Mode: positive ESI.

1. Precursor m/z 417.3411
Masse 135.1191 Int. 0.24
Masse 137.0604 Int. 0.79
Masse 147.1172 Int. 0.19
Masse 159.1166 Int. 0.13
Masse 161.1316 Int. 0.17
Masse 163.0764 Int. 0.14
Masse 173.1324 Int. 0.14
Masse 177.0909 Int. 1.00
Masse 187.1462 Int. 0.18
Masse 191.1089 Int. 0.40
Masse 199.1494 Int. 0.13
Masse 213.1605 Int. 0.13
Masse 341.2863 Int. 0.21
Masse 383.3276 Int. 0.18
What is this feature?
Ion formula probably C27H45O3+. Estimated probability 0.84. RT 7.8 min.
Peak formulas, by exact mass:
m/z 341.2863 C24H37O+ loss of C3H8O2
m/z 199.1494 C15H19+
m/z 177.0909 C11H13O2+
m/z 173.1324 C13H17+
m/z 163.0764 C10H11O2+
m/z 159.1166 C12H15+
m/z 147.1172 C11H15+
m/z 137.0604 C8H9O2+
Possible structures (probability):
Calcitriol, C=C1C(=CC=C2CCCC3(C)C2CCC3C(C)CCCC(C)(C)O)CC(O)CC1O as [M+H]+: 0.34
Secalciferol, C=C1CCC(O)CC1=CC=C1CCCC2(C)C1CCC2C(C)CCC(O)C(C)(C)O as [M+H]+: 0.13
[16]-Gingerol, CCCCCCCCCCCCCCCC(O)CC(=O)CCc1ccc(O)c(OC)c1 as [M+H-H2O]+: 0.04
something else: 0.49

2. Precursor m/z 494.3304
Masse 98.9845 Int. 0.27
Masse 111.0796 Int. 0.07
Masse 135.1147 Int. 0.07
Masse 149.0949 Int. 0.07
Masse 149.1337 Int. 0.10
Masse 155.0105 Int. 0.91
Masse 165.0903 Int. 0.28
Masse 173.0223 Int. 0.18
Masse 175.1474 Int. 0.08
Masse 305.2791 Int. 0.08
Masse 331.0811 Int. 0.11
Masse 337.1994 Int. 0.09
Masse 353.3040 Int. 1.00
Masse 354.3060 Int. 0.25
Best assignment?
Ion formula probably C24H49NO7P+. RT 7.9 min.

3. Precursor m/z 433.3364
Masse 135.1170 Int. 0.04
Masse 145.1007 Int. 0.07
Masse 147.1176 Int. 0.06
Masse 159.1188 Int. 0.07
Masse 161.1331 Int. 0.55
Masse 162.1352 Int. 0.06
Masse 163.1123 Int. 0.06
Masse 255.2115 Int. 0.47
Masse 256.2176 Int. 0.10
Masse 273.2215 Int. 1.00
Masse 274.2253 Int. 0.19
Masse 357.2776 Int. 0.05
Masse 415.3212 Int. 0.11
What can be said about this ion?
[M+H]+ of C27H44O4; a weak lead is Barbourgenin, CC1C2C(CC3C4CCC5CC(O)CCC5(C)C4CCC32C)OC12CCC(CO)CO2 or something close to it. Estimated probability 0.50. RT 8.0 min.
Peak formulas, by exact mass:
m/z 415.3212 C27H43O3+ loss of H2O
m/z 273.2215 C19H29O+
m/z 255.2115 C19H27+
m/z 163.1123 C11H15O+
m/z 161.1331 C12H17+
m/z 147.1176 C11H15+
m/z 145.1007 C11H13+
m/z 135.1170 C10H15+

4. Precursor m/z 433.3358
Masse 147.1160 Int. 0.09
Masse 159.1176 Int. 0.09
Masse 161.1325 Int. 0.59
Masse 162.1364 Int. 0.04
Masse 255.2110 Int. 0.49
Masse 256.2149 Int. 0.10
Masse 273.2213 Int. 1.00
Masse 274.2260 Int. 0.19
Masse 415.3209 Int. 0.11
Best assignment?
[M+H]+ of C27H44O4; a weak lead is Barbourgenin, CC1C2C(CC3C4CCC5CC(O)CCC5(C)C4CCC32C)OC12CCC(CO)CO2 or something close to it. Estimated probability 0.50. RT 8.0 min.
Peak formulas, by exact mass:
m/z 415.3209 C27H43O3+ loss of H2O
m/z 273.2213 C19H29O+
m/z 255.2110 C19H27+
m/z 161.1325 C12H17+
m/z 159.1176 C12H15+

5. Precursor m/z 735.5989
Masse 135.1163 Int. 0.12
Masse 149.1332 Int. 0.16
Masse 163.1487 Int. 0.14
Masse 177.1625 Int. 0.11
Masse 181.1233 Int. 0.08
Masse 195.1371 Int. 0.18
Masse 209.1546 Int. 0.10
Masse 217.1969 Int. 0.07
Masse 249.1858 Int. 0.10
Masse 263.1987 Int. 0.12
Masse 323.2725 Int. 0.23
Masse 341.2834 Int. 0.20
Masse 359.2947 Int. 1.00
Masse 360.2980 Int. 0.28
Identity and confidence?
[M+H]+ of C48H78O5; a weak lead is CC(CCC(=O)OC1CCC2(C)C(CCC3C2CCC2(C)C(C(C)CCC(=O)O)CCC32)C1)C1CCC2C3CCC4CC(O)CCC4(C)C3CCC12C or something close to it. Estimated probability 0.51. RT 8.1 min.
Peak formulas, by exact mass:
m/z 359.2947 C24H39O2+
m/z 341.2834 C24H37O+
m/z 323.2725 C24H35+
m/z 249.1858 C16H25O2+
m/z 209.1546 C13H21O2+
m/z 181.1233 C11H17O2+
m/z 163.1487 C12H19+
m/z 149.1332 C11H17+
m/z 135.1163 C10H15+
Possible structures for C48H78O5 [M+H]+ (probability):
CC(CCC(=O)OC1CCC2(C)C(CCC3C2CCC2(C)C(C(C)CCC(=O)O)CCC32)C1)C1CCC2C3CCC4CC(O)CCC4(C)C3CCC12C: 0.25
CC(CCC(=O)OC(=O)CCC(C)C1CCC2C3CCC4CC(O)CCC4(C)C3CCC12C)C1CCC2C3CCC4CC(O)CCC4(C)C3CCC12C: 0.04
something else: 0.71

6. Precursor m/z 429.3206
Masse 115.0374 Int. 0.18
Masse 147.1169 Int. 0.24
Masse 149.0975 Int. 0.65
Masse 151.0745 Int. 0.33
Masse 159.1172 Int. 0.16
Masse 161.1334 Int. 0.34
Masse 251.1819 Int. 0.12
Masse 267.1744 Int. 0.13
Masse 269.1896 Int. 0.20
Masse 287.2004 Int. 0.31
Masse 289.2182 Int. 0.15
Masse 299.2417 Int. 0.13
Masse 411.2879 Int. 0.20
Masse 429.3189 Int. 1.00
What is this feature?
Fragments with one fitting formula: 161.1334 C12H17+, 159.1172 C12H15+, 147.1169 C11H15+. RT 8.2 min.

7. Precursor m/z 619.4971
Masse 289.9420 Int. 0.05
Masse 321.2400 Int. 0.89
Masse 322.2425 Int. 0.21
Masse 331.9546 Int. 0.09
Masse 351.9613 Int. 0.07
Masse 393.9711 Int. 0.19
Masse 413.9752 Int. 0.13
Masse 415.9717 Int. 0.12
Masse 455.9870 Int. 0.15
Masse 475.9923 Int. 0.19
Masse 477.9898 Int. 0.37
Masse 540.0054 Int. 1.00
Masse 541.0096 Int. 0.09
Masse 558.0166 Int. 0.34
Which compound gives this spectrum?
Ion formula probably C36H68NaO6+. This scan alone may not settle the call. Some main peaks are unassigned, so the spectrum may be mixed. RT 8.8 min.

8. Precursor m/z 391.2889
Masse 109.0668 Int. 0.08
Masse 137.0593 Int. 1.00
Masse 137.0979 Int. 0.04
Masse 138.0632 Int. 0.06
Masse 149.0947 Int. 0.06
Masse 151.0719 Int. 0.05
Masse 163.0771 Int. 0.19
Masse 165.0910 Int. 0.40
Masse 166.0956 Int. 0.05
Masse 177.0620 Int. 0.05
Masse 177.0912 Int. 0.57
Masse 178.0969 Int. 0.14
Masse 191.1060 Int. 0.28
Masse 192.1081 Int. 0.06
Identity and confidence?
C24H39O4+; most likely C24H38O4 as [M+H]+. No structure assigned. This scan alone may not settle the call. Estimated probability 0.75. RT 8.9 min.
Peak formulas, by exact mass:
m/z 177.0912 C11H13O2+
m/z 165.0910 C10H13O2+
m/z 137.0593 C8H9O2+

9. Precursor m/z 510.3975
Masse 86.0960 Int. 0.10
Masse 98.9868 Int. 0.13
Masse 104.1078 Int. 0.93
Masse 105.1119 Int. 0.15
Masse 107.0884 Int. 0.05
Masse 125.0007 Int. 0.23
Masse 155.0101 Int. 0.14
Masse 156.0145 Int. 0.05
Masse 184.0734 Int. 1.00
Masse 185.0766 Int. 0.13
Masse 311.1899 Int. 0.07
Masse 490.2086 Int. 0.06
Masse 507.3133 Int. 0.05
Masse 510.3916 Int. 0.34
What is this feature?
Probably LPC O-18:0, C26H56NO6P, as [M+H]+. Estimated probability 0.73. RT 9.0 min.
Peak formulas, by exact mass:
m/z 510.3916 C26H57NO6P+ precursor
m/z 184.0734 C5H15NO4P+
m/z 155.0101 C3H8O5P+
m/z 125.0007 C2H6O4P+
m/z 104.1078 C5H14NO+
m/z 86.0960 C5H12N+

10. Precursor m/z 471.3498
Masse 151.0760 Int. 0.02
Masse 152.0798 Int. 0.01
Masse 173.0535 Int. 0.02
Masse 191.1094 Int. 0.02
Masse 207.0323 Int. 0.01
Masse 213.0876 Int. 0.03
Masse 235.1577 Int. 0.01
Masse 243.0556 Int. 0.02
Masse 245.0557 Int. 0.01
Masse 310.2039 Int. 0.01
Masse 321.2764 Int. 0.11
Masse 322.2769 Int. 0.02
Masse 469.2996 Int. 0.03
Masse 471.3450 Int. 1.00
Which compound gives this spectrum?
Ion formula probably C28H48NaO4+. This scan alone may not settle the call. RT 9.4 min.

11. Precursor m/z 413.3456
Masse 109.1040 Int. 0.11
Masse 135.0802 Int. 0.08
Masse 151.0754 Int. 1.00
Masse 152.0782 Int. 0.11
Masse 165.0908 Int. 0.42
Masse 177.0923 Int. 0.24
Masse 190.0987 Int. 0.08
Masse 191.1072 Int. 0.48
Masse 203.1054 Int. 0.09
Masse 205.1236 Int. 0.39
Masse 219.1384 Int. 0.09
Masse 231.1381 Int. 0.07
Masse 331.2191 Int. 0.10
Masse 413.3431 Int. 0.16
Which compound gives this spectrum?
Ion formula probably C28H45O2+. This scan alone may not settle the call. Estimated probability 0.79. RT 10.5 min.
Peak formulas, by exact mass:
m/z 413.3431 C28H45O2+ precursor
m/z 231.1381 C15H19O2+
m/z 219.1384 C14H19O2+
m/z 205.1236 C13H17O2+
m/z 191.1072 C12H15O2+
m/z 177.0923 C11H13O2+
m/z 165.0908 C10H13O2+
m/z 151.0754 C9H11O2+
m/z 135.0802 C9H11O+
Possible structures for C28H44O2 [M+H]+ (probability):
CC(C)=CCCC(C)CCCC(C)=CCCC1(C)CCc2cc(O)c(C)c(C)c2O1: 0.16
CC(=CCCC1(C)CCc2c(C)c(O)cc(C)c2O1)CCC=C(C)CCCC(C)C: 0.05
something else: 0.79

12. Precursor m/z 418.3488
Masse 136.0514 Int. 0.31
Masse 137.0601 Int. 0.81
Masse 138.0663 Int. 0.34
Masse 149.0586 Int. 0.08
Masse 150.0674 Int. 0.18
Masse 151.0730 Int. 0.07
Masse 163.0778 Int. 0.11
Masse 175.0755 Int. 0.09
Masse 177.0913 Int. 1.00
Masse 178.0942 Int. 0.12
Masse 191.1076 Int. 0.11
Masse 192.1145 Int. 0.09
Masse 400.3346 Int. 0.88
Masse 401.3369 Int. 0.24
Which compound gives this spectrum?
Tentative formulas, best first: C23H49NO3P+, score 0.14. Neutral losses: H2O to 400.3346. RT 11.6 min.

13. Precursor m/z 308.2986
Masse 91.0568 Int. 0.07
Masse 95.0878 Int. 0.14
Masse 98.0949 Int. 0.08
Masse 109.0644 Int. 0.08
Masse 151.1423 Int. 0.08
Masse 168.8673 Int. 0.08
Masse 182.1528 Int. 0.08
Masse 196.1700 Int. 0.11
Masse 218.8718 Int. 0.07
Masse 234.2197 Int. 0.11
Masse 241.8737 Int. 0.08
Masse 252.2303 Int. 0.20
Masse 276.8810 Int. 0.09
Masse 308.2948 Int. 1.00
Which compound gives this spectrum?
The ion is C20H38NO+. This scan alone may not settle the call. RT 11.7 min.

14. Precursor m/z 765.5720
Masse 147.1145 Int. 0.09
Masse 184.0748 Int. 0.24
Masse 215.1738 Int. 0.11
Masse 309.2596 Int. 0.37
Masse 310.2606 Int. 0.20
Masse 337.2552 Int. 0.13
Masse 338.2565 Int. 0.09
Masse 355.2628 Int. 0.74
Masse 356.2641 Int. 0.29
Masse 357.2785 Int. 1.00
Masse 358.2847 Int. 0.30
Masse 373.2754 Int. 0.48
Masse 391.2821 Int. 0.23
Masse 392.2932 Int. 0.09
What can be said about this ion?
Ion formula probably C48H77O7+. Estimated probability 0.51. RT 11.8 min.
Peak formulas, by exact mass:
m/z 373.2754 C24H37O3+
m/z 357.2785 C24H37O2+
m/z 355.2628 C24H35O2+
m/z 309.2596 C23H33+
Possible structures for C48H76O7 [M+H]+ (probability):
CC(CCC(=O)OC1CCC2(C)C(CCC3C2CC(O)C2(C)C(C(C)CCC(=O)O)CCC32)C1)C1CCC2C3CCC4CC(O)CCC4(C)C3CC(=O)C12C: 0.14
something else: 0.86

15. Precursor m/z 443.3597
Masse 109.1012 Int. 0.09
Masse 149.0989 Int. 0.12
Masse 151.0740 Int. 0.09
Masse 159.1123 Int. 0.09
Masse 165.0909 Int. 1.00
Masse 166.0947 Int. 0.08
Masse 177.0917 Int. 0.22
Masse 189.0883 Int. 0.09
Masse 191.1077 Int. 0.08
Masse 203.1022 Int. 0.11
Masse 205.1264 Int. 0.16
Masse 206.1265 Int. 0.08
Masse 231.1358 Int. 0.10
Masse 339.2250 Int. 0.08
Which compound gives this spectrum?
Tentative formulas, best first: C26H51O3S+, score 0.25. Fragments with one fitting formula: 109.1012 C8H13+. RT 12.0 min.

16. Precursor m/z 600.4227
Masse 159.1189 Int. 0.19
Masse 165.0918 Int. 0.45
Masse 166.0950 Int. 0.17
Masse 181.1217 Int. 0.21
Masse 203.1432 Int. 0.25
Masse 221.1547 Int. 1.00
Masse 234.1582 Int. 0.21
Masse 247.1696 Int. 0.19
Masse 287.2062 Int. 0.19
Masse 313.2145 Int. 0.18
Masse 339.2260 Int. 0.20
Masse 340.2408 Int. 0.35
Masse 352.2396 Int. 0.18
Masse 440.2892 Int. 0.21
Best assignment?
Not annotated. RT 12.2 min.

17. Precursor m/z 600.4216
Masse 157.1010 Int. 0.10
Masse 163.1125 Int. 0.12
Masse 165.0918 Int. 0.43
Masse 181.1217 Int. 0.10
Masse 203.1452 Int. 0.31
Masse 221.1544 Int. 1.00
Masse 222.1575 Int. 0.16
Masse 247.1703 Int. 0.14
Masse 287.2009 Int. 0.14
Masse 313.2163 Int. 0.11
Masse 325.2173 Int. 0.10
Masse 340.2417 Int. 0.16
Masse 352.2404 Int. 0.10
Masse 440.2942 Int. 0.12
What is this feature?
Fragments with one fitting formula: 165.0918 C10H13O2+, 163.1125 C11H15O+, 157.1010 C12H13+. RT 12.2 min.

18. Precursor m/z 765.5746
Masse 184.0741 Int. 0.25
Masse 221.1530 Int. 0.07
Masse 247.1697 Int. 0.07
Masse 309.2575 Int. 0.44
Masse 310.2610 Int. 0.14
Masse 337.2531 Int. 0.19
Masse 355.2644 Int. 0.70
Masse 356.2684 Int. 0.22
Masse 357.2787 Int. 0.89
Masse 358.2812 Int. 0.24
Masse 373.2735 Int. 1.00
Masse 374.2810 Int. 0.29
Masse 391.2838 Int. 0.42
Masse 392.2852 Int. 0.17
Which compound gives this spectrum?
C48H77O7+; most likely C48H76O7 as [M+H]+. No structure assigned. Estimated probability 0.72. RT 12.6 min.
Peak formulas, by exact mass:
m/z 391.2838 C24H39O4+
m/z 374.2810 C24H38O3+•
m/z 373.2735 C24H37O3+
m/z 357.2787 C24H37O2+
m/z 355.2644 C24H35O2+
m/z 337.2531 C24H33O+
m/z 309.2575 C23H33+
m/z 247.1697 C16H23O2+
m/z 221.1530 C14H21O2+
m/z 184.0741 C9H12O4+•
Possible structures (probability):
CC(CCC(=O)OC1CCC2(C)C(C1)CC(O)C1C2CCC2(C)C(C(C)CCC(=O)O)CCC12)C1CCC2C3C(=O)CC4CC(O)CCC4(C)C3CCC12C as [M+H]+: 0.13
CC(CCC(=O)O)C1CCC2C3C(O)CC4CC(OC(=O)CCC(C)C5CCC6C7C(O)CC8CC(O)CCC8(C)C7CC(O)C56C)CCC4(C)C3CCC12C as [M+H-H2O]+: 0.09
CC(CCC(=O)OC1CCC2(C)C(CCC3C2CC(O)C2(C)C(C(C)CCC(=O)O)CCC32)C1)C1CCC2C3CCC4CC(O)CCC4(C)C3CC(=O)C12C as [M+H]+: 0.04
CC(CCC(=O)O)C1CCC2C3C(O)CC4CC(OC(=O)CCC(C)C5CCC6C7CCC8CC(O)CCC8(C)C7CC(=O)C56C)CCC4(C)C3CCC12C as [M+H]+ (in silico): 0.03
something else: 0.71

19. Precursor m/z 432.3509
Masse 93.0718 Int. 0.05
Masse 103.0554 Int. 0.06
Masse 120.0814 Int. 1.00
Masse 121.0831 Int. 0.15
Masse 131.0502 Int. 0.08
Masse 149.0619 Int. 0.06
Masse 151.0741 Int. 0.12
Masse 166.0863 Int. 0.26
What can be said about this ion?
[M+H]+ of C27H45NO3; probably N-Stearoyl phenylalanine, CCCCCCCCCCCCCCCCCC(=O)NC(Cc1ccccc1)C(=O)O or a near isomer. This scan alone may not settle the call. Estimated probability 0.75. RT 12.9 min.
Peak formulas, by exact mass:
m/z 166.0863 C9H12NO2+
m/z 131.0502 C9H7O+
m/z 120.0814 C8H10N+
m/z 103.0554 C8H7+
Possible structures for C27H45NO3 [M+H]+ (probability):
N-Stearoyl phenylalanine, CCCCCCCCCCCCCCCCCC(=O)NC(Cc1ccccc1)C(=O)O: 0.75
something else: 0.25

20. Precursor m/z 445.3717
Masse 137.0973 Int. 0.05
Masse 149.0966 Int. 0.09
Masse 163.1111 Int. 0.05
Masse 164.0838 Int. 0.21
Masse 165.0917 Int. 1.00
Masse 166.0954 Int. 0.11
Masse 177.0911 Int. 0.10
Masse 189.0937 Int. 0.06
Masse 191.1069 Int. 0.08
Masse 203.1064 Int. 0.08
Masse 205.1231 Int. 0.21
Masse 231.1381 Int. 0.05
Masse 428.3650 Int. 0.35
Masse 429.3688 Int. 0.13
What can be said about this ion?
C29H49O3+; most likely C29H48O3 as [M+H]+. No structure assigned. Likely class: Prenol lipids. Estimated probability 0.86. RT 13.0 min.
Peak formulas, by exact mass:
m/z 428.3650 C29H48O2+•
m/z 231.1381 C15H19O2+
m/z 205.1231 C13H17O2+
m/z 203.1064 C13H15O2+
m/z 191.1069 C12H15O2+
m/z 177.0911 C11H13O2+
m/z 165.0917 C10H13O2+
m/z 164.0838 C10H12O2+•
m/z 149.0966 C10H13O+
m/z 137.0973 C9H13O+
Possible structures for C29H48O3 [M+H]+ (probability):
Cc1c(C)c2c(c(C)c1O)CC(=O)C(C)(CCCC(C)CCCC(C)CCCC(C)C)O2: 0.17
Cc1c(C)c2c(c(C)c1O)CCC(C)(CCCC(C)CCCC(C)CCCC1(C)CO1)O2 (in silico): 0.06
something else: 0.77

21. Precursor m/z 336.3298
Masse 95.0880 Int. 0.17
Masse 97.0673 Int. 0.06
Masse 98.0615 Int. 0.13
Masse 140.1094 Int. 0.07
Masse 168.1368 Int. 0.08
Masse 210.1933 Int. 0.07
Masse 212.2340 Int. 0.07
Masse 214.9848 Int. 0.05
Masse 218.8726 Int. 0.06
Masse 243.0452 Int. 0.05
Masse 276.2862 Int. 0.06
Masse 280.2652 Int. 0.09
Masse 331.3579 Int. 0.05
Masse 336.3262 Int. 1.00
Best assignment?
The ion is C22H42NO+. This scan alone may not settle the call. RT 13.2 min.

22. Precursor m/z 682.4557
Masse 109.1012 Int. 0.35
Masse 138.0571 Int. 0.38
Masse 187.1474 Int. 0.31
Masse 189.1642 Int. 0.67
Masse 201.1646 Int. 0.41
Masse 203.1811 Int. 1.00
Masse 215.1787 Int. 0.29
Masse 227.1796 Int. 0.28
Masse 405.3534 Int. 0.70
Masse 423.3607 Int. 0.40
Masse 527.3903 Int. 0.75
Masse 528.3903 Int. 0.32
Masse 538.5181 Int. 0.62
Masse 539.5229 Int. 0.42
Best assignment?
Ion formula probably C44H60NO5+. This scan alone may not settle the call. RT 13.2 min.

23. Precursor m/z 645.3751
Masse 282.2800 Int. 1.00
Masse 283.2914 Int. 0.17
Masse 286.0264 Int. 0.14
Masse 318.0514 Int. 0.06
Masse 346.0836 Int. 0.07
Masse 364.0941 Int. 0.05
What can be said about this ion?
C36H54ClN2O6+; most likely C36H53ClN2O6 as [M+H]+. No structure assigned. This scan alone may not settle the call. Estimated probability 0.75. RT 13.6 min.
Peak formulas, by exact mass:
m/z 364.0941 C18H19ClNO5+
m/z 346.0836 C18H17ClNO4+
m/z 286.0264 C15H9ClNO3+
m/z 282.2800 C18H36NO+
Possible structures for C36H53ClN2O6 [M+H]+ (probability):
CCCCCCCCCCCCCCCC(=O)NCCOCc1nc(C)c(C(=O)OC)c(-c2ccccc2Cl)c1C(=O)OCC (in silico): 0.17
something else: 0.83

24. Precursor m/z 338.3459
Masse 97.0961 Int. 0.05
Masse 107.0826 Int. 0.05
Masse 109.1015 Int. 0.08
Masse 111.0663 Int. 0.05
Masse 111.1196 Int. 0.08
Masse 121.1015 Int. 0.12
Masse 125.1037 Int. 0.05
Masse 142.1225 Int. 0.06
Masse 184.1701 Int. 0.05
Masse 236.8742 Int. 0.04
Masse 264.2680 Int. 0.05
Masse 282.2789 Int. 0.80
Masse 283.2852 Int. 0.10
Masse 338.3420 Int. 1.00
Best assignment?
The ion is C22H44NO+. This scan alone may not settle the call. Estimated probability 0.95. RT 13.6 min.
Peak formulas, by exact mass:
m/z 338.3420 C22H44NO+ precursor
m/z 282.2789 C18H36NO+ loss of C4H8
m/z 264.2680 C18H34N+ loss of C4H10O
m/z 184.1701 C11H22NO+
m/z 142.1225 C8H16NO+
m/z 121.1015 C9H13+
m/z 109.1015 C8H13+

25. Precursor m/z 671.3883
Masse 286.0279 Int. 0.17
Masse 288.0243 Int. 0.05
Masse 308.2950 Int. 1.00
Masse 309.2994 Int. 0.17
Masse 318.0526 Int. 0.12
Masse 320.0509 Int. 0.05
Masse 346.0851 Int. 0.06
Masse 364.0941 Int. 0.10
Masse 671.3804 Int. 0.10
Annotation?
Ion formula probably C38H56ClN2O6+. Estimated probability 0.57. RT 13.8 min.
Peak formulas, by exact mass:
m/z 671.3804 C38H56ClN2O6+ precursor
m/z 364.0941 C18H19ClNO5+
m/z 346.0851 C18H17ClNO4+
m/z 318.0526 C16H13ClNO4+
m/z 308.2950 C20H38NO+
m/z 286.0279 C15H9ClNO3+
Possible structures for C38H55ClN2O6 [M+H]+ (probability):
CCCCCCCCC=CCCCCCCCC(=O)NCCOCc1nc(C)c(C(=O)OC)c(-c2ccccc2Cl)c1C(=O)OCC (in silico): 0.21
something else: 0.79

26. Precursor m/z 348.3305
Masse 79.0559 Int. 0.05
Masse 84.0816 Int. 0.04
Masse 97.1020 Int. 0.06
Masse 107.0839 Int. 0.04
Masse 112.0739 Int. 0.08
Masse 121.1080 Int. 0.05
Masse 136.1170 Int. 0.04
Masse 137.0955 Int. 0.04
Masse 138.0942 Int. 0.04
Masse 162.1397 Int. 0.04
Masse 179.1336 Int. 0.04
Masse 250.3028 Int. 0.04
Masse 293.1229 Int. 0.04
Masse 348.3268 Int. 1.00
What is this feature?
Ion formula probably C23H42NO+. This scan alone may not settle the call. RT 14.1 min.

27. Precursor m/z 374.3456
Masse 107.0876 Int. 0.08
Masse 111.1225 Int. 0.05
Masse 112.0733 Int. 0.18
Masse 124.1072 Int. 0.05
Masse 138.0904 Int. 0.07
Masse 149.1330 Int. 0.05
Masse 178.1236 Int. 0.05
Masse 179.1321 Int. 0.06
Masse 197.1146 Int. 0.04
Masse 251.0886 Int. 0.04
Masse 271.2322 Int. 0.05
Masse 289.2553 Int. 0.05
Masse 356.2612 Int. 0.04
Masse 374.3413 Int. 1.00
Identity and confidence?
Fragments with one fitting formula: 149.1330 C11H17+. RT 14.3 min.

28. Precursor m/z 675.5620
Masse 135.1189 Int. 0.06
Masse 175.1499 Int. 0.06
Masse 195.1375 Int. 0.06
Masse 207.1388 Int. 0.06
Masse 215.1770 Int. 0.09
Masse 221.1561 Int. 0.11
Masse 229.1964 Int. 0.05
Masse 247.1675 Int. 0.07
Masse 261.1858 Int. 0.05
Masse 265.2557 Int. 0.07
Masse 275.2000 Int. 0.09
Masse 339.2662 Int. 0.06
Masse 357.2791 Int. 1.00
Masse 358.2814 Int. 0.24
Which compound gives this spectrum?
Ion formula probably C42H75O6+. This scan alone may not settle the call. Estimated probability 0.78. RT 14.9 min.
Peak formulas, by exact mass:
m/z 357.2791 C24H37O2+
m/z 275.2000 C18H27O2+
m/z 261.1858 C17H25O2+
m/z 229.1964 C17H25+
m/z 207.1388 C13H19O2+
m/z 195.1375 C12H19O2+

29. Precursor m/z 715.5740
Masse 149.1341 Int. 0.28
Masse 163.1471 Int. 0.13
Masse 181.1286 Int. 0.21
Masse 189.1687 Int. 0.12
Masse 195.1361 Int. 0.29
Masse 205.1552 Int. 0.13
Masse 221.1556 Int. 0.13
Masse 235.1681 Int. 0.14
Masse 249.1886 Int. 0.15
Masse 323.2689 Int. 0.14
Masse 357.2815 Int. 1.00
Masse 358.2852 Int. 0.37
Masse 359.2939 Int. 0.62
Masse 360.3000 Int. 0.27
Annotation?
Unknown. RT 15.2 min.

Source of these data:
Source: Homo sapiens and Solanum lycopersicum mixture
Acquired on: maXis
Preparation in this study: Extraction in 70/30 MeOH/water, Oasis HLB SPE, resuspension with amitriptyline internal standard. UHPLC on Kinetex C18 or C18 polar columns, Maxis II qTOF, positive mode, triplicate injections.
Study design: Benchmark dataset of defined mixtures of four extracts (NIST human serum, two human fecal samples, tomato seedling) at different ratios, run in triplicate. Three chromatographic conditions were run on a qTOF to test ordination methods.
Sample: material: mixture of human serum (NIST SRM 1950), human fecal extracts and tomato seedling extract; serum percent: 0; extract: 70/30 methanol/water, SPE Oasis HLB
Data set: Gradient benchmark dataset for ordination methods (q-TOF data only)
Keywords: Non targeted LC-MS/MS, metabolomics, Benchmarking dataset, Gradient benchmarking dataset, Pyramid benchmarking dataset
